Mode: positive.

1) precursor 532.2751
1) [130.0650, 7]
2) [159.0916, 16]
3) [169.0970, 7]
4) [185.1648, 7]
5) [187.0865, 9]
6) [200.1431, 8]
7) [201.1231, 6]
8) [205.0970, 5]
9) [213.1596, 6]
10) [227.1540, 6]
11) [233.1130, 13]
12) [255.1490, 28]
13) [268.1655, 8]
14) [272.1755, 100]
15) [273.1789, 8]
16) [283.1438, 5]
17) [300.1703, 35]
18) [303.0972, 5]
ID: Small ions: 159.0916 C10H11N2+, 130.0650 C9H8N+. Commonly read as 159.0916 (tryptophan immonium), though other structures fit. Formula: undetermined. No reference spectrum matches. Observed at 3.0 min.

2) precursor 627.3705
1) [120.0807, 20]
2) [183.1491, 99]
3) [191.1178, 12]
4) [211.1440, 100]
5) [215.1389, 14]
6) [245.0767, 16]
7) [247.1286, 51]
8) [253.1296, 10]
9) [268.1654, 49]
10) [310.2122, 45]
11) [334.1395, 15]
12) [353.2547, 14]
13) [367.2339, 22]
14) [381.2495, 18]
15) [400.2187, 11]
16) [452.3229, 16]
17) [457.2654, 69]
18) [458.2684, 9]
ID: Ion C29H51N6O9+, likely [M+H]+ of C29H50N6O9; structure open. Observed at 3.0 min.
Peak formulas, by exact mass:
- 457.2654 = C21H37N4O7+
- 400.2187 = C17H30N5O6+
- 334.1395 = C16H20N3O5+
- 310.2122 = C16H28N3O3+
- 268.1654 = C13H22N3O3+
- 247.1286 = C10H19N2O5+
- 245.0767 = C9H13N2O6+
- 215.1389 = C10H19N2O3+
- 211.1440 = C11H19N2O2+
- 191.1178 = C11H15N2O+
- 183.1491 = C10H19N2O+
- 120.0807 = C8H10N+
Chance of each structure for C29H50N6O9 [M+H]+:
- CCC(C)C(NC(=O)C1CCCN1C(=O)C(N)C(C)C)C(=O)NC(C(=O)N1CCCC1C(=O)NC(C(=O)O)C(C)O)C(C)O 7%
- CCC(C)C(NC(=O)C1CCCN1C(=O)C(CC(C)C)NC(=O)CN)C(=O)NC(CCC(=O)O)C(=O)NC(C(=O)O)C(C)C (in silico) 5%
- CC(C)CC(NC(=O)C(CC(C)C)NC(=O)C1CCCN1C(=O)C1CCCN1C(=O)C(N)CO)C(=O)NC(C(=O)O)C(C)O 5%
- CC(C)CC(NC(=O)C(CC(=O)O)NC(=O)C(CC(C)C)NC(=O)C(CC(C)C)NC(=O)CNC(=O)C1CCCN1)C(=O)O 4%
- none of these 79%

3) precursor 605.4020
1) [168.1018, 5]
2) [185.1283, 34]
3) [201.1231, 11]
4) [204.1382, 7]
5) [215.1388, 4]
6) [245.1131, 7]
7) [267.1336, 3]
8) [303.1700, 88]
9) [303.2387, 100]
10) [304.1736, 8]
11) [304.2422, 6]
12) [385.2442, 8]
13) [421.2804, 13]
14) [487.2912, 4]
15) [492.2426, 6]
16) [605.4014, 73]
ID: Formula: undetermined. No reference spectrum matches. Observed at 3.0 min.

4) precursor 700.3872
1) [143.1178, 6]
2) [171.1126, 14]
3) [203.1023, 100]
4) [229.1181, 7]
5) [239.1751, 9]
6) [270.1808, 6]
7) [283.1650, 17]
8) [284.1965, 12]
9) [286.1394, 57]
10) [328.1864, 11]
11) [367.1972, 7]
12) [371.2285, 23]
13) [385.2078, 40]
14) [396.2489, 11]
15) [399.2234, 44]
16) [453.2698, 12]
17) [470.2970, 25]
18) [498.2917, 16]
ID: Ion C31H54N7O11+, likely [M+H]+ of C31H53N7O11; structure open. Observed at 3.1 min.
Peak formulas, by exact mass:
- 396.2489 = C20H34N3O5+
- 286.1394 = C12H20N3O5+
- 284.1965 = C14H26N3O3+
- 283.1650 = C14H23N2O4+
- 270.1808 = C13H24N3O3+
- 239.1751 = C13H23N2O2+
- 229.1181 = C10H17N2O4+
- 203.1023 = C8H15N2O4+
- 171.1126 = C8H15N2O2+
- 143.1178 = C7H15N2O+

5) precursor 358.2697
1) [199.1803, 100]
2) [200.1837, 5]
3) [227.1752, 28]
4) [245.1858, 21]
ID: Ion C18H36N3O4+, likely [M+H]+ of C18H35N3O4; structure open. Observed at 3.1 min.
Peak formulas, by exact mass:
- 245.1858 = C12H25N2O3+
- 227.1752 = C12H23N2O2+
- 199.1803 = C11H23N2O+
Chance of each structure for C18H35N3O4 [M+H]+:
- Leu-leu-leu, CC(C)CC(N)C(=O)NC(CC(C)C)C(=O)NC(CC(C)C)C(=O)O 17%
- Ile-Ile-Ile, CCC(C)C(N)C(=O)NC(C(=O)NC(C(=O)O)C(C)CC)C(C)CC 3%
- none of these 80%

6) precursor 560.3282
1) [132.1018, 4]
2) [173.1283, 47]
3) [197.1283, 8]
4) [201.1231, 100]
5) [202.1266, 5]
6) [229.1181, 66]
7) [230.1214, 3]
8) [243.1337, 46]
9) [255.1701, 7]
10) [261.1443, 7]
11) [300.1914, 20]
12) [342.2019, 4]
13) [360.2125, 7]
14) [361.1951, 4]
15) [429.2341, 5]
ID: Ion C25H46N5O9+, likely [M+H]+ of C25H45N5O9; structure open. A better scan would help confirm this. Observed at 3.1 min.
Peak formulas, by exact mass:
- 429.2341 = C19H33N4O7+
- 360.2125 = C16H30N3O6+
- 300.1914 = C14H26N3O4+
- 261.1443 = C11H21N2O5+
- 255.1701 = C13H23N2O3+
- 243.1337 = C11H19N2O4+
- 229.1181 = C10H17N2O4+
- 201.1231 = C9H17N2O3+
- 197.1283 = C10H17N2O2+
- 173.1283 = C8H17N2O2+
- 132.1018 = C6H14NO2+
Chance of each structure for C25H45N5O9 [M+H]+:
- CC(=O)N(O)CCCCCNC(=O)CCC(=O)N(O)CCCCCNC(=O)CCC(=O)N(O)CCCCC=O (in silico) 8%
- CC(=O)N(O)CCCCCNC(=O)CCC(=O)N(O)CCCCCNC(=O)CCC(=O)NC(C(=O)O)C(C)C (in silico) 3%
- none of these 89%

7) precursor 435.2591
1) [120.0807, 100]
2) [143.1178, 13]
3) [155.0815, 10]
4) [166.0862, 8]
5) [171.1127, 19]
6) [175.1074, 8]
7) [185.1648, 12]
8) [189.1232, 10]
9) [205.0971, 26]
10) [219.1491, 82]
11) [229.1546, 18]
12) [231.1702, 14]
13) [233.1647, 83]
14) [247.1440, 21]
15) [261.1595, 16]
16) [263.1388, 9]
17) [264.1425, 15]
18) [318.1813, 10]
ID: Best ion formula, uncertain: C22H35N4O5+. Observed at 3.1 min.
Peak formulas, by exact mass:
- 318.1813 = C17H24N3O3+
- 263.1388 = C14H19N2O3+
- 261.1595 = C15H21N2O2+
- 247.1440 = C14H19N2O2+
- 233.1647 = C14H21N2O+
- 231.1702 = C11H23N2O3+
- 229.1546 = C11H21N2O3+
- 219.1491 = C13H19N2O+
- 205.0971 = C11H13N2O2+
- 189.1232 = C8H17N2O3+
- 185.1648 = C10H21N2O+
- 175.1074 = C7H15N2O3+
- 171.1127 = C8H15N2O2+
- 166.0862 = C9H12NO2+
- 155.0815 = C7H11N2O2+
- 143.1178 = C7H15N2O+
- 120.0807 = C8H10N+

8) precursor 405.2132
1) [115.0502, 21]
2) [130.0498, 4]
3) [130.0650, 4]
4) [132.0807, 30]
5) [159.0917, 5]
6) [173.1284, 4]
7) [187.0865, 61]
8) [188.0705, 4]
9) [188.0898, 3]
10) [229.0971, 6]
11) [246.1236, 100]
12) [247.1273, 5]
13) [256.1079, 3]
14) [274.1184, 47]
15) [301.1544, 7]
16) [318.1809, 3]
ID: [M+H]+ of C20H28N4O5; a weak lead is CCC(C)C(NC(=O)C(Cc1c[nH]c2ccccc12)NC(=O)C(N)CO)C(=O)O or something close to it. Likely class: Carboxylic acids and derivatives. Observed at 3.2 min.
Peak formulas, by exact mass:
- 301.1544 = C17H21N2O3+
- 274.1184 = C14H16N3O3+
- 246.1236 = C13H16N3O2+
- 229.0971 = C13H13N2O2+
- 188.0705 = C11H10NO2+
- 187.0865 = C11H11N2O+
- 159.0917 = C10H11N2+
- 132.0807 = C9H10N+
- 115.0502 = C4H7N2O2+
Chance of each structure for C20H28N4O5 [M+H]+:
- CCC(C)C(NC(=O)C(Cc1c[nH]c2ccccc12)NC(=O)C(N)CO)C(=O)O 14%
- CC(C)CC(NC(=O)C(Cc1c[nH]c2ccccc12)NC(=O)C(N)CO)C(=O)O 10%
- none of these 76%

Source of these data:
Species: Streptomyces sp.
MS platform: Q Exactive
Sample metadata: time: 14 days; method: C18 reversed phase, positive mode DDA, Q Exactive; medium: ISP-2 agar; extract: methanol; material: culture extract
Project: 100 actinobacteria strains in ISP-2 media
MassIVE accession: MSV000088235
